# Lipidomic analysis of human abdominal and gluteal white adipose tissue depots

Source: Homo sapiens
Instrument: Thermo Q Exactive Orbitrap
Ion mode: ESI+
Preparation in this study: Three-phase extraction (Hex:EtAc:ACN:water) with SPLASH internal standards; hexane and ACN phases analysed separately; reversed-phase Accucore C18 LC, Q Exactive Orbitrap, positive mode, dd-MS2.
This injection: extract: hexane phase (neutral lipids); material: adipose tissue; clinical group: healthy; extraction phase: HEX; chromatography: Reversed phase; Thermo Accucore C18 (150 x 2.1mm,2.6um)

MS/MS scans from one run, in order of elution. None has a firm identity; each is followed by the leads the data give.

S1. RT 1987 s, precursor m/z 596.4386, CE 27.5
57.071	5	C4H9+
69.071	7	C5H9+
83.086	19	C6H11+
87.045	4
89.060	57	C4H9O2+
90.977	5
93.070	10	C7H9+
95.086	13	C7H11+
96.963	31
96.967	7
107.071	5	C4H11O3+
107.086	22	C8H11+
109.102	14	C8H13+
121.102	21
123.117	5
133.086	69	C6H13O3+
135.117	100
149.118	11	C7H17O3+
149.133	14	C11H17+
151.097	5	C6H15O4+
153.127	8	C10H17O+
177.112	15	C8H17O4+
191.180	24	C14H23+
195.123	13	C8H19O5+
228.179	5
239.150	12	C10H23O6+
283.176	11	C12H27O7+
369.697	4
Annotation: Ion formula probably C30H62NO10+.

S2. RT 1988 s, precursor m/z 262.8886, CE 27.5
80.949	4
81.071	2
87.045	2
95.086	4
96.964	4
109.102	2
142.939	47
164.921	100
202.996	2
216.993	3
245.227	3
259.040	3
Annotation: Reads as inorganic or metal-containing ion.

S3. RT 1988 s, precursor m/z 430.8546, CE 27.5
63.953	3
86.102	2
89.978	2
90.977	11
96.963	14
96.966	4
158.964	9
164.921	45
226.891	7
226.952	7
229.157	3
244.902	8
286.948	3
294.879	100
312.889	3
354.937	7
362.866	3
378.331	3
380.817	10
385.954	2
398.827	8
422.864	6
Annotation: Reads as inorganic or metal-containing ion.

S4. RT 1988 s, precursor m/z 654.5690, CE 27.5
52.924	14
57.071	19	C4H9+
67.055	19	C5H7+
69.071	26	C5H9+
73.049	12
81.071	49	C6H9+
83.086	44	C6H11+
85.102	20	C6H13+
95.086	46	C7H11+
96.963	71
96.966	45
97.102	33	C7H13+
107.086	16	C8H11+
109.102	49	C8H13+
111.117	18	C8H15+
121.102	18
133.086	13
160.917	15
228.849	27
263.237	23
337.273	21
339.291	100	C21H39O3+
355.284	27
502.787	14
581.243	17
601.518	36
619.531	25	C39H71O5+ loss of H2O + NH3
Annotation: Ion formula probably C39H76NO6+.

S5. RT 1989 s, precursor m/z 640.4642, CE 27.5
57.071	6	C4H9+
69.071	7	C5H9+
81.071	7	C6H9+
83.086	14	C6H11+
89.060	62	C4H9O2+
93.071	8	C7H9+
95.086	14	C7H11+
96.964	12
97.102	7	C7H13+
107.071	7	C4H11O3+
107.086	19	C8H11+
109.102	12	C8H13+
121.102	22
133.086	63	C6H13O3+
135.117	100
149.118	9	C7H17O3+
149.133	8	C11H17+
151.097	6	C6H15O4+
153.128	7	C10H17O+
177.112	15	C8H17O4+
191.180	27	C14H23+
195.123	10	C8H19O5+
239.149	9	C10H23O6+
283.175	8
339.290	10	C21H39O3+
341.306	6	C21H41O3+
368.823	13
605.546	11
Annotation: Ion formula probably C32H66NO11+. The call may need more than this one scan.

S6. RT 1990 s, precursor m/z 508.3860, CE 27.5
69.071	10	C5H9+
83.086	12	C6H11+
89.060	57	C4H9O2+
93.071	7	C7H9+
95.086	16	C7H11+
96.964	14
107.071	5	C4H11O3+
107.086	19	C8H11+
109.102	17	C8H13+
111.920	5
121.102	20
125.096	7	C8H13O+
133.086	56	C6H13O3+
135.117	100
149.118	11	C7H17O3+
149.133	10	C11H17+
151.097	8	C6H15O4+
153.127	15	C10H17O+
164.921	6
177.113	11	C8H17O4+
191.179	21	C14H23+
195.123	26	C8H19O5+
239.150	10	C10H23O6+
283.176	19	C12H27O7+
372.817	5
421.664	5
421.696	5
426.732	4
Annotation: Ion C26H54NO8+, likely [M+NH4]+ of C26H50O8; structure open.

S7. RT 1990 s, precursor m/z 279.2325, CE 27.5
57.071	18	C4H9+
59.050	6	C3H7O+
67.055	17	C5H7+
69.071	10	C5H9+
80.949	41
81.071	35	C6H9+
83.086	11	C6H11+
87.045	20	C4H7O2+
93.071	17	C7H9+
95.086	24	C7H11+
96.964	7
101.060	18	C5H9O2+
107.086	13	C8H11+
109.102	19	C8H13+
121.102	15
123.081	6	C8H11O+
123.117	8
133.101	6	C10H13+
135.081	10	C9H11O+
135.117	10
149.024	31
149.096	12	C10H13O+
161.133	6	C12H17+
164.921	100
209.081	9
243.211	9	C18H27+ loss of 2 H2O
261.222	9	C18H29O+ loss of H2O
279.233	16	C18H31O2+ (precursor)
Annotation: Ion formula probably C18H31O2+. The spectrum may be mixed.

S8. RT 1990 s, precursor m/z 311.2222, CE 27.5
57.071	39	C4H9+
65.897	100
67.055	23	C5H7+
69.071	28	C5H9+
71.086	24	C5H11+
81.071	50	C6H9+
83.086	29	C6H11+
93.070	25	C7H9+
95.086	44	C7H11+
96.962	23
96.965	29
107.086	28	C8H11+
109.102	25	C8H13+
111.081	21	C7H11O+
117.070	19	C9H9+
121.102	29
123.117	21
125.060	37	C7H9O2+
131.086	18	C10H11+
135.117	26
137.060	21	C8H9O2+
139.076	19	C8H11O2+
161.133	22	C12H17+
164.921	61
193.160	21	C13H21O+
247.206	28
275.201	51	C18H27O2+ loss of 2 H2O
293.212	47	C18H29O3+ loss of H2O
Annotation: Ion formula C18H31O4+; adduct and structure open.

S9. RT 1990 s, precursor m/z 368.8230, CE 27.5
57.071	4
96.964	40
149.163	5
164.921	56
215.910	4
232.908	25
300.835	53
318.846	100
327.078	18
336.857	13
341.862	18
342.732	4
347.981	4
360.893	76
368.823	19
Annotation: Reads as inorganic or metal-containing ion.

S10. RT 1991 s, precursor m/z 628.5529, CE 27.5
57.071	22	C4H9+
67.055	17	C5H7+
69.071	23	C5H9+
71.086	16	C5H11+
81.071	28	C6H9+
83.086	28	C6H11+
85.102	19	C6H13+
89.060	21
90.977	9
95.086	39	C7H11+
96.962	24
96.966	37
97.102	20	C7H13+
109.102	33	C8H13+
111.081	9	C7H11O+
123.117	18
133.086	22
220.935	11
239.237	8
288.922	16
313.274	100
333.073	8
337.274	21
355.285	15	C21H39O4+
424.838	44
430.792	11
442.860	8
575.506	12	C37H67O4+ loss of 2 H2O + NH3
Annotation: Ion formula C37H74NO6+; adduct and structure open.

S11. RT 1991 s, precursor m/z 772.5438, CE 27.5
69.071	9	C5H9+
73.029	5	C3H5O2+
83.086	9	C6H11+
89.060	73	C4H9O2+
93.071	8	C7H9+
95.086	10	C7H11+
96.964	12
97.102	5	C7H13+
107.071	5	C4H11O3+
107.086	23	C8H11+
109.102	6	C8H13+
121.102	17
123.117	7
133.086	73	C6H13O3+
135.117	100
147.983	4
149.118	16	C7H17O3+
149.133	10	C11H17+
177.112	24	C8H17O4+
191.180	18	C14H23+
195.123	6	C8H19O5+
239.149	6	C10H23O6+
283.176	7	C12H27O7+
336.226	4
454.537	5
527.520	4	C37H67O+
582.293	5
673.576	4
Annotation: Ion formula probably C38H78NO14+. The call may need more than this one scan.

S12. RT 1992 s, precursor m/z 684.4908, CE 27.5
57.071	5	C4H9+
69.071	6	C5H9+
71.086	6	C5H11+
81.071	9	C6H9+
83.086	13	C6H11+
87.045	5	C4H7O2+
89.060	60	C4H9O2+
90.977	4
93.070	10	C7H9+
95.086	17	C7H11+
96.962	5
96.965	7
107.086	23	C8H11+
109.102	11	C8H13+
121.102	25
123.117	4
133.086	68	C6H13O3+
135.117	100
149.117	10	C7H17O3+
149.133	12	C11H17+
177.112	20	C8H17O4+
191.180	23	C14H23+
195.123	8	C8H19O5+
239.149	11	C10H23O6+
283.176	10	C12H27O7+
411.310	5
523.472	7
551.504	5
Annotation: Ion formula probably C34H70NO12+.
Candidates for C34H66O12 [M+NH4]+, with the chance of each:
CC(C)CC(C)(C#CC(C)(CC(C)C)OCCOCCOCCOCCOCCO)OCCOCCOCCOCCOCCO: 21%
not listed: 79%

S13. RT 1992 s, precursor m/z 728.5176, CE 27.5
57.071	5	C4H9+
69.071	6	C5H9+
83.086	18	C6H11+
85.102	4	C6H13+
87.045	4
87.081	5	C5H11O+
89.060	65	C4H9O2+
93.070	6	C7H9+
95.086	11	C7H11+
96.963	10
96.966	6
97.102	5	C7H13+
107.071	8	C4H11O3+
107.086	20	C8H11+
109.102	7	C8H13+
119.086	4
121.101	21
133.086	61	C6H13O3+
135.117	100
149.117	13	C7H17O3+
149.132	13	C11H17+
177.112	15	C8H17O4+
191.180	20	C14H23+
195.123	5	C8H19O5+
239.149	6
283.175	7
327.201	4
455.368	4
Annotation: Ion formula probably C36H74NO13+. The call may need more than this one scan.
Candidates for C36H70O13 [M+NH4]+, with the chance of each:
CCCCCCCCCC(=O)OCCOCCOCCOCCOCCOCCOCCOCCOCCOCCOC(=O)CCCCC: 12%
CCCCC(CC)C(=O)OCCOCCOCCOCCOCCOCCOCCOCCOCCOCCOC(=O)C(CC)CCCC: 8%
CCCCCCCC(=O)OCCOCCOCCOCCOCCOCCOCCOCCOCCOCCOC(=O)C(CC)CCCC: 4%
not listed: 76%

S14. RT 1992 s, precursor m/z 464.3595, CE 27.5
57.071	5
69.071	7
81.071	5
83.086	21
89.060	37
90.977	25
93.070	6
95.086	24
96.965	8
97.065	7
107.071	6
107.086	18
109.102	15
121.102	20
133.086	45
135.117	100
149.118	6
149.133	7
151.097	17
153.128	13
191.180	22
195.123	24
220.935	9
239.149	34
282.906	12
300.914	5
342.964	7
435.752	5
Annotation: Ranked ion formulas (unconfirmed): C24H50NO7+ (score 0.69, explains 70%). If right, neutral C24H46O7, [M+NH4]+. Under C24H50NO7+: main product ions: 195.123 C8H19O5+, 191.180 C14H23+, 153.128 C10H17O+, 151.097 C6H15O4+, 149.133 C11H17+, 149.118 C7H17O3+, 109.102 C8H13+, 107.086 C8H11+, 107.071 C4H11O3+, 97.065 C6H9O+, 95.086 C7H11+, 93.070 C7H9+, 83.086 C6H11+, 81.071 C6H9+, 69.071 C5H9+, 57.071 C4H9+.

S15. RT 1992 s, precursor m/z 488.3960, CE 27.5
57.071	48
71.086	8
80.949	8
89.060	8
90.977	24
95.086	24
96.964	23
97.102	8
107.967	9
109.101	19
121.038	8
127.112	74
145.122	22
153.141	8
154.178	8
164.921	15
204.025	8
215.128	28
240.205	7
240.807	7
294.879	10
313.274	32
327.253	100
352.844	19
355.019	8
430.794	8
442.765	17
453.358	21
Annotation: Ion formula C27H54NO6+; adduct and structure open.
